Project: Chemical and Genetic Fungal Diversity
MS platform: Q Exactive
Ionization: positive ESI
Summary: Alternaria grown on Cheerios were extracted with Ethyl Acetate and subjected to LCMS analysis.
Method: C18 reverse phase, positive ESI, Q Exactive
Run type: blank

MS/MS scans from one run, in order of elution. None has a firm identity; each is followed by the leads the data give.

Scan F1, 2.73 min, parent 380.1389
(69.0605,50),(81.0702,68) <C6H9+>,(91.0541,386) <C7H7+ benzyl/tropylium>,(98.1213,44),(132.0806,930) <C9H10N+>,(312.9274,51),
(323.1182,294) <C22H15N2O+ loss of C2H3NO>,(343.2275,59),(380.1379,999) <C24H18N3O2+ (precursor)>
Assignment: [M+H]+ of C24H17N3O2, probably Benzomalvin B, CN1C(=O)c2ccccc2-n2c(nc3ccccc3c2=O)C1=Cc1ccccc1. Class: Pyrimidodiazepines.
Candidates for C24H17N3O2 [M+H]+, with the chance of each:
Benzomalvin B, CN1C(=O)c2ccccc2-n2c(nc3ccccc3c2=O)C1=Cc1ccccc1: 0.71
other: 0.29

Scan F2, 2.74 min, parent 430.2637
(87.0438,272) <C4H7O2+>,(89.0595,608) <C4H9O2+>,(103.0388,959) <C4H7O3+>,(107.0699,43) <C4H11O3+>,(131.0699,107) <C6H11O3+>,(133.0858,603) <C6H13O3+>,
(145.1011,40) <C11H13+>,(147.0647,185) <C6H11O4+>,(161.1322,148) <C12H17+>,(163.0966,79) <C7H15O4+>,(163.1477,38),(170.1170,374) <C9H16NO2+>,
(175.0960,91) <C8H15O4+>,(177.1117,240) <C8H17O4+>,(182.1170,225) <C10H16NO2+>,(191.0909,50) <C8H15O5+>,(196.0964,44) <C10H14NO3+>,(196.1326,49) <C11H18NO2+>,
(213.1630,91) <C16H21+>,(214.1071,999) <C10H16NO4+>,(215.1122,69),(216.1230,51) <C10H18NO4+>,(217.1946,40) <C16H25+>,(235.1176,84) <C10H19O6+ loss of C8H21NO4>,
(271.2058,167),(316.2245,38),(339.1994,45),(340.2253,146),(358.2369,160),(384.2869,95),
(385.2061,545) <C16H33O10+ loss of C2H7N>,(386.2119,39),(388.2826,51),(394.2754,184),(412.2837,955),(413.2899,249)
Assignment: Ion formula probably C18H40NO10+.

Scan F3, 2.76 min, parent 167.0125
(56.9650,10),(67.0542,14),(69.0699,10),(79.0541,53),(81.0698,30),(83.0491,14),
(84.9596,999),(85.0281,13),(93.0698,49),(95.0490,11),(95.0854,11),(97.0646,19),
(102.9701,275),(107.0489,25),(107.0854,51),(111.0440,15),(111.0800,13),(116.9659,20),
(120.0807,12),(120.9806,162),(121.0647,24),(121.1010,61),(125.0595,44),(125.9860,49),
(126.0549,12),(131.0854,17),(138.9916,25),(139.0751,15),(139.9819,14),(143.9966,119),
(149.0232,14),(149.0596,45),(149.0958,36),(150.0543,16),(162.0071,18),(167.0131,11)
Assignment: Reads as inorganic or metal-containing ion.
